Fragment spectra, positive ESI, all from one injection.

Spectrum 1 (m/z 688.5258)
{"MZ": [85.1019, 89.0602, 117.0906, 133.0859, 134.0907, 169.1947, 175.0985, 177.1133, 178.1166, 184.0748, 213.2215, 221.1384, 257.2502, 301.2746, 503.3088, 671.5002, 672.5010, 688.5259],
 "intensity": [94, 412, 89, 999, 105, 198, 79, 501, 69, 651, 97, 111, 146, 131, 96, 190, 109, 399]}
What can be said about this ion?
Small ions: 169.1947 C12H25+, 133.0859 C6H13O3+, 117.0906 C6H13O2+. tR 7.8 min.

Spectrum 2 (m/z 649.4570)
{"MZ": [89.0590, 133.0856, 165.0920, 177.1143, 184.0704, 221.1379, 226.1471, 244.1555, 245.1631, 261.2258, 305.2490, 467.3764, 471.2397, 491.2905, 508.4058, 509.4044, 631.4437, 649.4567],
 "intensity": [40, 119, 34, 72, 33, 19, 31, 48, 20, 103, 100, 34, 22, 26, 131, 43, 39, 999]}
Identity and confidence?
Precursor loses H2O to 631.4437. Small ions: 133.0856 C6H13O3+, 89.0590 C4H9O2+. tR 7.8 min.

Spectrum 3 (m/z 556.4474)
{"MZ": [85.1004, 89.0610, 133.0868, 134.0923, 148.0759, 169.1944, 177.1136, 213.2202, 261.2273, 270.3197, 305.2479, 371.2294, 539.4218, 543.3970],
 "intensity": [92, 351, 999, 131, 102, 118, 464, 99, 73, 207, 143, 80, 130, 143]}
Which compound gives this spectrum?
Small ions: 169.1944 C12H25+, 85.1004 C6H13+. tR 7.9 min.

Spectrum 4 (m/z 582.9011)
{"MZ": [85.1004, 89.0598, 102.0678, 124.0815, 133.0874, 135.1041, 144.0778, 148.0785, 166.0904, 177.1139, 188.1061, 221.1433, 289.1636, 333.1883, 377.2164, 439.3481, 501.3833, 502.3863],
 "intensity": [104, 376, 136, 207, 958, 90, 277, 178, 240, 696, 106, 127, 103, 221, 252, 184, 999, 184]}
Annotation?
Small ions: 89.0598 C4H9O2+, 85.1004 C6H13+. tR 8.0 min.

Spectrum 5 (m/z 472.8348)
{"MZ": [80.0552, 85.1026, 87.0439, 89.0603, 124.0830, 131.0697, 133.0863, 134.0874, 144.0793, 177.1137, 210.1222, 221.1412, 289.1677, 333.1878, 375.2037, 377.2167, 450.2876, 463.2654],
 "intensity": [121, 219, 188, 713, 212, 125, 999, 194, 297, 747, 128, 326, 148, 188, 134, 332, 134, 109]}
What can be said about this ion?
Small ions: 131.0697 C6H11O3+, 87.0439 C4H7O2+. tR 8.1 min.

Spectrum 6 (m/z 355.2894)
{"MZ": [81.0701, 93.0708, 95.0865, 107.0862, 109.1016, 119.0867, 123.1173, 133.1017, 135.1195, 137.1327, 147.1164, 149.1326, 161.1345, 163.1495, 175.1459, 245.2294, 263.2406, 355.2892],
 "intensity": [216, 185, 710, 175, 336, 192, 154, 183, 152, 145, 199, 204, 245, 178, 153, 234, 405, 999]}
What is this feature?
Small ions: 147.1164 C11H15+, 81.0701 C6H9+. tR 8.2 min.

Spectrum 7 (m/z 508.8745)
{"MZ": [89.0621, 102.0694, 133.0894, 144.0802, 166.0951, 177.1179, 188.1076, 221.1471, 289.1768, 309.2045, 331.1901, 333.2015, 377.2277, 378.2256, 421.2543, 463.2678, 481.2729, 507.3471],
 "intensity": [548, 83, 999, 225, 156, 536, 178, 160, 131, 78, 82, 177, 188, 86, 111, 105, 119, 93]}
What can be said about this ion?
Small ions: 144.0802 C10H10N+. tR 8.7 min.

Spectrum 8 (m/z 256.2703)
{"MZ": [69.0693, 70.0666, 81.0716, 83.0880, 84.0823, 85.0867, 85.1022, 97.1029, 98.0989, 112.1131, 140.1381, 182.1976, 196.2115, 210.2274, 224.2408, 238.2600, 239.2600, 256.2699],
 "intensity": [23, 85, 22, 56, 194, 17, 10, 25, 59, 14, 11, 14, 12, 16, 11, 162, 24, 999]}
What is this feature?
Precursor loses H2O to 238.2600. tR 9.2 min.

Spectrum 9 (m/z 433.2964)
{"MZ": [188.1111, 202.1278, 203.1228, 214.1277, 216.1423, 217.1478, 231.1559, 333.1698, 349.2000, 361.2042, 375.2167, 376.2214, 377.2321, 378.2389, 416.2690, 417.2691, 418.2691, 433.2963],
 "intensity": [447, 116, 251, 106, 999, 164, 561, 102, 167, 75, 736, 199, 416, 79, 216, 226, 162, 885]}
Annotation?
Precursor loses NH3 to 416.2690, C4H8 to 377.2321. tR 9.3 min.

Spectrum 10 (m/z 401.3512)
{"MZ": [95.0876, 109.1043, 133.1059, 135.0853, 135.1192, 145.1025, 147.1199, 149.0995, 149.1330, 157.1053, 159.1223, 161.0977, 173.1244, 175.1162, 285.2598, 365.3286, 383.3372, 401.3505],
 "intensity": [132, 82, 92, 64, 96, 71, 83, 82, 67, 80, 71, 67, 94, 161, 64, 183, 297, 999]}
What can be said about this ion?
Precursor loses 2 H2O to 365.3286. tR 9.5 min.

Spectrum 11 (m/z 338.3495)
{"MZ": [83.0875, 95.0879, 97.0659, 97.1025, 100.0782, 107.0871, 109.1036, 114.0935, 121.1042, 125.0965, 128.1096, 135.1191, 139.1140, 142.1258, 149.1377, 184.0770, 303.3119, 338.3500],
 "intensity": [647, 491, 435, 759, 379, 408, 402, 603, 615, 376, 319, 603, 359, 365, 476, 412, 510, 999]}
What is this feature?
Precursor loses H2O + NH3 to 303.3119. tR 9.7 min.

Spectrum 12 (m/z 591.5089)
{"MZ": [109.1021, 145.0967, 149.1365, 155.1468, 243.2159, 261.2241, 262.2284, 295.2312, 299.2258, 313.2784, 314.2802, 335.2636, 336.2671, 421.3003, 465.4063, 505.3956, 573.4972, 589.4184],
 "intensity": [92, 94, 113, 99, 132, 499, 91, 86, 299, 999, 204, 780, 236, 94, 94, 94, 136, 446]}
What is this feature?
Precursor loses H2O to 573.4972. Small ions: 145.0967 C6H13N2O2+. tR 10.3 min.

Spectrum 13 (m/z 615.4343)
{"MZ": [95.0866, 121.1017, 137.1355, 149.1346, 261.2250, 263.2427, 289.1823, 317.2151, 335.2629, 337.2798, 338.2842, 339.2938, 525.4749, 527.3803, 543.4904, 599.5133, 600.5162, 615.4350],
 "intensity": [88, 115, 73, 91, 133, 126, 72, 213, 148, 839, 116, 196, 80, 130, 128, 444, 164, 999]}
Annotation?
No confident match or formula. tR 10.3 min.

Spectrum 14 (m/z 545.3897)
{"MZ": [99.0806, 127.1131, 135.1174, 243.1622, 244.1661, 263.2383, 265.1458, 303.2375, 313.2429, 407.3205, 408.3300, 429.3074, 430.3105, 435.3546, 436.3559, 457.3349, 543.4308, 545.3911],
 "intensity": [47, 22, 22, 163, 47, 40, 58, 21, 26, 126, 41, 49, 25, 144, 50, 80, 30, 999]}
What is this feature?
Small ions: 99.0806 C6H11O+. tR 10.5 min.

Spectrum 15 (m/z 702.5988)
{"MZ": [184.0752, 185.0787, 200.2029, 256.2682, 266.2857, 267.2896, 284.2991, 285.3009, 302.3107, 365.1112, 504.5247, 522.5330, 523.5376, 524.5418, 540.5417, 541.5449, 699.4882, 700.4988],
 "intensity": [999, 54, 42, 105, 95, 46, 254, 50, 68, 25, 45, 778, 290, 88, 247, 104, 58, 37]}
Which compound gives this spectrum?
Precursor loses C6H10O5 to 540.5417, C6H12O6 to 522.5330. tR 10.7 min.

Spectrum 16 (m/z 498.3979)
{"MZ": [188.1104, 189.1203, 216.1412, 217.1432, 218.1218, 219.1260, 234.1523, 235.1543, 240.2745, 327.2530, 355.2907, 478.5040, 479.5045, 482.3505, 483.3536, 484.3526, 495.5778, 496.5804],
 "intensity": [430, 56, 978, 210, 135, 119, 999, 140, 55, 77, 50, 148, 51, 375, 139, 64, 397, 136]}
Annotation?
Formula candidates: C29H56NO3S+ (score 0.10, explains 34%). tR 10.8 min.

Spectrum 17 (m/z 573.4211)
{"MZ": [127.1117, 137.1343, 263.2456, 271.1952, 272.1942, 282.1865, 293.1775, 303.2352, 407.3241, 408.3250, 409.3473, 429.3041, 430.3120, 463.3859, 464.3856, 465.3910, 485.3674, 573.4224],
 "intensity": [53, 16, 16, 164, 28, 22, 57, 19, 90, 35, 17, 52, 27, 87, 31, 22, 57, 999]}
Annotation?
Small ions: 127.1117 C8H15O+. tR 10.9 min.

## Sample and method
Source given for the study: food metagenome
MS platform: maXis
Run details: method: C18 RP-UHPLC, positive mode, maXis Impact; extract: ethanol; material: Infant_formula_NFS
Title: GFOP - Food - Plate8 normalLQ
Tags: Global FoodOmics, GFOP, food, beverage, liquid, metabolome
